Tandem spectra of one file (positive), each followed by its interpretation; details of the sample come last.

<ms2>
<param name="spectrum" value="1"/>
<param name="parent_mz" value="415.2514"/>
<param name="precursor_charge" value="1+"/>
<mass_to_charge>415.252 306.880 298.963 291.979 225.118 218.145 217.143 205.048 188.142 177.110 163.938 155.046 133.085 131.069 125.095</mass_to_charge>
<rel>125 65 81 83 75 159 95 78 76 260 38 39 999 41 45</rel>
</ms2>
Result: [M+H]+ of C18H38O10, probably Nonaethylene glycol, OCCOCCOCCOCCOCCOCCOCCOCCOCCO. This scan alone may not settle the call. Estimated probability 0.78. Observed at 3.0 min.
Structure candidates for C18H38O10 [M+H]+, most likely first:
- Nonaethylene glycol, OCCOCCOCCOCCOCCOCCOCCOCCOCCO (0.78)
- none of these (0.22)
Fragment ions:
- 125.095 = C8H13O+
- 131.069 = C6H11O3+
- 133.085 = C6H13O3+ (piece *CCOCCOCCO)
- 177.110 = C8H17O4+ (piece *CCOCCOCCOCCO)
- 415.252 = precursor

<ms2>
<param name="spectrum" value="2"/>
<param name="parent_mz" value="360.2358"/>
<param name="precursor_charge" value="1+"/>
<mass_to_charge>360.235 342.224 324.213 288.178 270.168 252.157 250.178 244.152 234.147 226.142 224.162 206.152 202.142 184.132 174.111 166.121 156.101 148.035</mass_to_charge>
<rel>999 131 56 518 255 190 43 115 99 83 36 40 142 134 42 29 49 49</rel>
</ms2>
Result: Ion C18H34NO6+, likely [M+H]+ of C18H33NO6; structure open. Estimated probability 0.89. Observed at 3.1 min.
Fragment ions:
- 156.101 = C8H14NO2+
- 166.121 = C10H16NO+
- 174.111 = C8H16NO3+
- 184.132 = C10H18NO2+
- 202.142 = C10H20NO3+
- 224.162 = C13H22NO2+
- 226.142 = C12H20NO3+
- 244.152 = C12H22NO4+
- 250.178 = C15H24NO2+
- 270.168 = C14H24NO4+ (loss of C4H10O2)
- 288.178 = C14H26NO5+ (loss of C4H8O)
- 324.213 = C18H30NO4+ (loss of 2 H2O)
- 342.224 = C18H32NO5+ (loss of H2O)
- 360.235 = precursor

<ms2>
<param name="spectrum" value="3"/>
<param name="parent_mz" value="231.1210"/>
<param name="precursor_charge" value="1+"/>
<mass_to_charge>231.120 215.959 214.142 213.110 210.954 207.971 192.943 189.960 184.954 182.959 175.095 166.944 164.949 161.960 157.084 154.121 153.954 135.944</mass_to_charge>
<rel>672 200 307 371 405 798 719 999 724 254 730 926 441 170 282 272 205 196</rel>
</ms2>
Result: Ion formula probably C11H19O5+. Another ion of the same compound would help confirm this. Much of the strong signal is not assigned to this ion. Observed at 3.1 min.

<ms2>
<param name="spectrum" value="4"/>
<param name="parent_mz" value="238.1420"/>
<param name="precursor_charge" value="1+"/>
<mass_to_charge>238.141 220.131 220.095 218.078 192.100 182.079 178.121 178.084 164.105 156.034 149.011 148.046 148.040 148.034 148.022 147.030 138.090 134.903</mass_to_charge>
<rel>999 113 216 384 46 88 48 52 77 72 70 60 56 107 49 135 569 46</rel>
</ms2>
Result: Ion C13H20NO3+, likely [M+H]+ of C13H19NO3; structure open. Observed at 3.1 min.

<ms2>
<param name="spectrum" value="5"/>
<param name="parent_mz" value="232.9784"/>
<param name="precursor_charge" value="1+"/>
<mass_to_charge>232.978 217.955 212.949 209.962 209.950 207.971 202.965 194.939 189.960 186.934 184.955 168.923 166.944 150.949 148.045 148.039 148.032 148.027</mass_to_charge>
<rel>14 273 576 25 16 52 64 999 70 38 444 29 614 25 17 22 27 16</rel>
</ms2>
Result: Likely inorganic or metal-containing ion. Estimated probability 0.80. Observed at 3.1 min.

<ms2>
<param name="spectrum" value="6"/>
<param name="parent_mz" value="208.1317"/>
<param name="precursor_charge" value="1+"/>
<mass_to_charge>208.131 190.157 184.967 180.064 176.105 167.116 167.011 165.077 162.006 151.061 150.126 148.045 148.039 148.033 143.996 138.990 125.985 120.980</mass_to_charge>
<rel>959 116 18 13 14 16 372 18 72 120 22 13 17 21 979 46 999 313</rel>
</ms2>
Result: Ion formula probably C12H18NO2+. This spectrum alone may not be enough to confirm it. Much of the strong signal is not assigned to this ion. Observed at 3.1 min.

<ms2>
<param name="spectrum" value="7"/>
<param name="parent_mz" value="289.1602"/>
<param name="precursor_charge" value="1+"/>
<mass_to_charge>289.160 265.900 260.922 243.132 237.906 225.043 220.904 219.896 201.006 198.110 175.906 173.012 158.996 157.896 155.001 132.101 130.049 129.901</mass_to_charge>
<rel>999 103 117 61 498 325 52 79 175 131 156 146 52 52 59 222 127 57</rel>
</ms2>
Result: No confident formula. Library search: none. Observed at 3.1 min.

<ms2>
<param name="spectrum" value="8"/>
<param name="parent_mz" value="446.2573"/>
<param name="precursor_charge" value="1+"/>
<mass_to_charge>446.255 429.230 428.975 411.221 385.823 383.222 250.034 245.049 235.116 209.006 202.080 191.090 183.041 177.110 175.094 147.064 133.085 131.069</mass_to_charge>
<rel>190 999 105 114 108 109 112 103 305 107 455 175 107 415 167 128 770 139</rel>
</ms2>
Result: Mass differences fit NH3 to 429.230, H2O + NH3 to 411.221. By mass alone: 147.064 C6H11O4+, 133.085 C6H13O3+, 131.069 C6H11O3+. Commonly read as 133.085 (polyethylene glycol unit), though other structures fit. No confident formula. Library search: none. Observed at 3.1 min.

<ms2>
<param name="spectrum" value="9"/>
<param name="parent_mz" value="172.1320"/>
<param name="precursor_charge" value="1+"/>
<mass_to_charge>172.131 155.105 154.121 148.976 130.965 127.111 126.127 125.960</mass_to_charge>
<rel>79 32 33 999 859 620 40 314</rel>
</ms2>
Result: Ion formula C9H18NO2+; adduct and structure open. Much of the strong signal is not assigned to this ion. Observed at 3.2 min.

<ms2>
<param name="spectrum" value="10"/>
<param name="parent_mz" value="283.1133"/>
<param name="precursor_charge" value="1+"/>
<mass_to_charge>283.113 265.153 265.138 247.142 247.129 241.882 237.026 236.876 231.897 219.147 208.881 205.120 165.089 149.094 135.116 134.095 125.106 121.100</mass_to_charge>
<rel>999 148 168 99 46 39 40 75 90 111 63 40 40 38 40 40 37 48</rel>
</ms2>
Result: By mass alone: 125.106 C7H13N2+, 121.100 C9H13+. No confident formula. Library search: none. Observed at 3.2 min.

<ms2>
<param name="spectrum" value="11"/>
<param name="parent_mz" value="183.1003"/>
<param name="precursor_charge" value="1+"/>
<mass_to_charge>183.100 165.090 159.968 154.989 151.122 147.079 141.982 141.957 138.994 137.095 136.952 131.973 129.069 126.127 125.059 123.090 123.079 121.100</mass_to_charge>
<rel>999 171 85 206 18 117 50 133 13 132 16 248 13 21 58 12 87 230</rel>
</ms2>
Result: Ion formula C10H15O3+; adduct and structure open. Estimated probability 1.00. Observed at 3.2 min.
Fragment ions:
- 121.100 = C9H13+ (loss of CH2O3)
- 123.079 = C8H11O+ (loss of C2H4O2)
- 125.059 = C7H9O2+ (loss of C3H6O)
- 129.069 = C10H9+ (loss of 3 H2O)
- 137.095 = C9H13O+ (loss of CH2O2)
- 147.079 = C10H11O+ (loss of 2 H2O)
- 165.090 = C10H13O2+ (loss of H2O)
- 183.100 = precursor

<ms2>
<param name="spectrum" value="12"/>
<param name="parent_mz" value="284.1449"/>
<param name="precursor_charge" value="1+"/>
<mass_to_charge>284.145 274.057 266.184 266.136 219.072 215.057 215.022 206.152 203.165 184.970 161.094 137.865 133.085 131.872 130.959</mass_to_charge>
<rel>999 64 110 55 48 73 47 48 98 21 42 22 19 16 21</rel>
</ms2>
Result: By mass alone: 133.085 C6H13O3+. Commonly read as 133.085 (polyethylene glycol unit), though other structures fit. No confident formula. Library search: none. Observed at 3.2 min.

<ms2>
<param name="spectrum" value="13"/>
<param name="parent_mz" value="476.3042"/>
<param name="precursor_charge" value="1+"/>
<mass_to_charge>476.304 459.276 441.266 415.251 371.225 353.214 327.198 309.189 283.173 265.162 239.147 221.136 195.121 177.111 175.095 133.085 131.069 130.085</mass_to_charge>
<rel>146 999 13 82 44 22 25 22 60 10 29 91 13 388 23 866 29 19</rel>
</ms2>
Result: [M+NH4]+ of C20H42O11, probably decaethylene glycol, OCCOCCOCCOCCOCCOCCOCCOCCOCCOCCO. Class: Organooxygen compounds. Estimated probability 0.85. Observed at 3.2 min.
Structure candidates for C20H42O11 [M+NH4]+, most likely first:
- decaethylene glycol, OCCOCCOCCOCCOCCOCCOCCOCCOCCOCCO (0.85)
- none of these (0.15)
Fragment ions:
- 133.085 = C6H13O3+ (piece *CCOCCOCCO)
- 177.111 = C8H17O4+ (piece *CCOCCOCCOCCO)
- 221.136 = C10H21O5+ (piece *CCOCCOCCOCCOCCO)
- 283.173 = C12H27O7+ (piece *OCCOCCOCCOCCOCCOCCO)
- 371.225 = C16H35O9+ (piece *OCCOCCOCCOCCOCCOCCOCCOCCO)
- 415.251 = C18H39O10+ (piece *OCCOCCOCCOCCOCCOCCOCCOCCOCCO)
- 459.276 = C20H43O11+ (loss of NH3)
- 476.304 = precursor

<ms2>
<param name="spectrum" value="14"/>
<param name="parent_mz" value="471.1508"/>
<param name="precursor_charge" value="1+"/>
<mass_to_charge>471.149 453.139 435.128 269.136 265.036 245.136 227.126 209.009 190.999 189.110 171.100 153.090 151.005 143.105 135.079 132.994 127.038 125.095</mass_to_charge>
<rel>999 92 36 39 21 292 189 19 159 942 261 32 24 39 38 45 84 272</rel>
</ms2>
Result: Tentatively the lipid SQMG 9:1;O2 (C18H32O13S, [M+H-H2O]+). Estimated probability 0.75. Observed at 3.2 min.
Fragment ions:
- 125.095 = C8H13O+
- 127.038 = C6H7O3+
- 132.994 = C4H5O3S+
- 143.105 = C8H15O2+
- 171.100 = C9H15O3+
- 189.110 = C9H17O4+
- 190.999 = C6H7O5S+
- 227.126 = C12H19O4+
- 245.136 = C12H21O5+
- 269.136 = C14H21O5+
- 453.139 = C18H29O11S+ (loss of H2O)
- 471.149 = precursor

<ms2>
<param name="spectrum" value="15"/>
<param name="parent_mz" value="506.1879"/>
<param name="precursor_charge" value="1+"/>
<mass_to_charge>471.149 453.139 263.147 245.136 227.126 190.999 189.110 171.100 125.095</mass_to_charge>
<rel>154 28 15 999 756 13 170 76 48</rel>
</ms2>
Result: Tentatively the lipid SQMG 9:1;O2 (C18H32O13S, [M+NH4]+). Estimated probability 0.57. Observed at 3.2 min.
Fragment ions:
- 125.095 = C8H13O+
- 171.100 = C9H15O3+
- 189.110 = C9H17O4+
- 227.126 = C12H19O4+
- 245.136 = C12H21O5+
- 471.149 = C18H31O12S+ (loss of H2O + NH3)

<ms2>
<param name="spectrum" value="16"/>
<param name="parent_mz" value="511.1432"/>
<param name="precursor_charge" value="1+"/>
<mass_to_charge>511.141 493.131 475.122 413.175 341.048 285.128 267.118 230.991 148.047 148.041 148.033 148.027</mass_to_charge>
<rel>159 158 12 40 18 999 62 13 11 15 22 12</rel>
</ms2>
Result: Tentatively the lipid SQMG 9:1;O2 (C18H32O13S, [M+Na]+). Another ion of the same compound would help confirm this. Estimated probability 0.67. Observed at 3.2 min.
Fragment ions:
- 285.128 = C12H22NaO6+
- 493.131 = C18H30NaO12S+ (loss of H2O)
- 511.141 = precursor

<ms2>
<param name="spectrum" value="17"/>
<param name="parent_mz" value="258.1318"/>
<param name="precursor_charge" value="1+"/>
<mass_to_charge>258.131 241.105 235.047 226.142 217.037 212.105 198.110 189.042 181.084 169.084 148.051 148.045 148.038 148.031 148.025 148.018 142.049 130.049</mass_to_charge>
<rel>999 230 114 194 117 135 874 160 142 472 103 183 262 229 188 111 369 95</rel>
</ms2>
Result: Ion formula probably C12H20NO5+. Estimated probability 0.81. Observed at 3.2 min.
Fragment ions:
- 130.049 = C5H8NO3+
- 142.049 = C6H8NO3+
- 148.051 = C9H8O2+•
- 169.084 = C9H13O3+ (loss of C3H7NO2)
- 181.084 = C10H13O3+ (loss of C2H7NO2)
- 198.110 = C10H16NO3+ (loss of C2H4O2)
- 241.105 = C12H17O5+ (loss of NH3)
- 258.131 = precursor

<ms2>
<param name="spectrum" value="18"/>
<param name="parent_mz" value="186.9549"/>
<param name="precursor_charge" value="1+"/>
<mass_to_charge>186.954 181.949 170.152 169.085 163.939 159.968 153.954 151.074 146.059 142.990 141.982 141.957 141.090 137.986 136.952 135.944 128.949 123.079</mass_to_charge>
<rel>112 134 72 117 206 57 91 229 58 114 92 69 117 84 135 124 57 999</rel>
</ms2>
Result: Probably not a sample metabolite as such: iron adduct ion, FeC4H5NO4+. Estimated probability 0.87. Observed at 3.3 min.

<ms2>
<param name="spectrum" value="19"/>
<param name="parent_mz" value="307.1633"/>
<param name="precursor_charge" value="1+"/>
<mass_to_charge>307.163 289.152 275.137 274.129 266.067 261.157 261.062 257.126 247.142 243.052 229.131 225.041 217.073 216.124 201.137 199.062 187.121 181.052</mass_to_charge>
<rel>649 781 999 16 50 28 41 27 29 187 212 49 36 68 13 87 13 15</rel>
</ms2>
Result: Ion C16H23N2O4+, likely [M+H]+ of C16H22N2O4; structure open. Estimated probability 0.73. Observed at 3.3 min.
Fragment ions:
- 229.131 = C14H17N2O+ (loss of C2H6O3)
- 275.137 = C15H19N2O3+ (loss of CH4O)
- 289.152 = C16H21N2O3+ (loss of H2O)
- 307.163 = precursor

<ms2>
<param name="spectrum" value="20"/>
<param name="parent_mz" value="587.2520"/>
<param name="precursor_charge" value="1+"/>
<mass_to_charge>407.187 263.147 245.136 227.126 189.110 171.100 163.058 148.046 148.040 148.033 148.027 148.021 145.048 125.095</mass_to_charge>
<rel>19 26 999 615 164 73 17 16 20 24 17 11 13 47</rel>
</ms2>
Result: Ion formula probably C24H43O16+. Another ion of the same compound would help confirm this. Estimated probability 0.78. Observed at 3.3 min.
Fragment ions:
- 125.095 = C8H13O+
- 171.100 = C9H15O3+
- 189.110 = C9H17O4+
- 227.126 = C12H19O4+
- 245.136 = C12H21O5+

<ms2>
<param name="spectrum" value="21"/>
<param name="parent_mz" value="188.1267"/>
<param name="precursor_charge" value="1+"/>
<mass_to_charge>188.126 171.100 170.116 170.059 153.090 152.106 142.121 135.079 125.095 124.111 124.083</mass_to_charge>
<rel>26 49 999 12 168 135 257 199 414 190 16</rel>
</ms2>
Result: Tentatively 9-amino-9-oxononanoic acid, NC(=O)CCCCCCCC(=O)O (C9H17NO3, [M+H]+). Class: Fatty Acyls. Estimated probability 0.50. Observed at 3.3 min.
Structure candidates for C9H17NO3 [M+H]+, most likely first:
- 9-amino-9-oxononanoic acid, NC(=O)CCCCCCCC(=O)O (0.50)
- 8-amino-7-oxononanoic acid, CC(N)C(=O)CCCCCC(=O)O (0.07)
- 8-amino-2-methyl-8-oxooctanoic acid, CC(CCCCCC(N)=O)C(=O)O (0.05)
- none of these (0.38)
Fragment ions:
- 124.111 = C8H14N+ (loss of CH2O2 + H2O)
- 125.095 = C8H13O+ (loss of CH5NO2)
- 135.079 = C9H11O+ (loss of 2 H2O + NH3)
- 142.121 = C8H16NO+ (loss of CH2O2)
- 152.106 = C9H14NO+ (loss of 2 H2O)
- 153.090 = C9H13O2+ (loss of H2O + NH3)
- 170.116 = C9H16NO2+ (loss of H2O)
- 171.100 = C9H15O3+ (loss of NH3)
- 188.126 = precursor

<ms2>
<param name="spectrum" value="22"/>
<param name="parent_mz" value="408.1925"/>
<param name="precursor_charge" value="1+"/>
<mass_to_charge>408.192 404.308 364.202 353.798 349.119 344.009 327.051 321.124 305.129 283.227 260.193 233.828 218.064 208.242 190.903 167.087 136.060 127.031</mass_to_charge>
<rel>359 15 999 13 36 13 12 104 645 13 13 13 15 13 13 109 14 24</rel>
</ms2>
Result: Ion formula probably C20H30N3O4S+. Estimated probability 0.85. Observed at 3.3 min.
Fragment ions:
- 167.087 = C10H15S+
- 305.129 = C16H21N2O2S+
- 321.124 = C16H21N2O3S+ (loss of C4H9NO)
- 364.202 = C19H30N3O2S+ (loss of CO2)
- 408.192 = precursor

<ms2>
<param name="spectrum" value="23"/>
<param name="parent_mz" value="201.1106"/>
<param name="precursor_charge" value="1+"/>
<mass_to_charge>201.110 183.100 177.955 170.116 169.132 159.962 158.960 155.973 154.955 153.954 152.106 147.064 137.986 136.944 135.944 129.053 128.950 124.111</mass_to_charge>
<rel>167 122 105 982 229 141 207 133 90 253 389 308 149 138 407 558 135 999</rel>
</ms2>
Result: Ion formula C10H17O4+; adduct and structure open. This scan alone may not settle the call. Observed at 3.3 min.

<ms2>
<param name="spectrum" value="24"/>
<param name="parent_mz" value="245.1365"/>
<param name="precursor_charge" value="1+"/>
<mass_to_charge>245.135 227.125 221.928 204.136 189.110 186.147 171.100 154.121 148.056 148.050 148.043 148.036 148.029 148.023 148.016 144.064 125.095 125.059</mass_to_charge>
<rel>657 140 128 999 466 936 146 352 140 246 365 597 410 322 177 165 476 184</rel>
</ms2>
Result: Ion formula C12H21O5+; adduct and structure open. This scan alone may not settle the call. Observed at 3.3 min.

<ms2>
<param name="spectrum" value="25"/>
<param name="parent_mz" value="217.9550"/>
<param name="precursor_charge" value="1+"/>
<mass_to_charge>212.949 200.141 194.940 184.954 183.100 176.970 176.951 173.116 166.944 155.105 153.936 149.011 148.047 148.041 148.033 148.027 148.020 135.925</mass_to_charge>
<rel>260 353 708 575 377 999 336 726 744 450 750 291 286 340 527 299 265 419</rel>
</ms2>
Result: Likely inorganic or metal-containing ion. Estimated probability 0.80. Observed at 3.4 min.

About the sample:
MS platform: Orbitrap Fusion
Preparation in this study: Positive mode LC-MS/MS on an Orbitrap Fusion; MS2 acquisition.
Method: positive mode, MS2, Orbitrap Fusion
Dataset: DOM Interlab-LCMS 2021 - lab20
MassIVE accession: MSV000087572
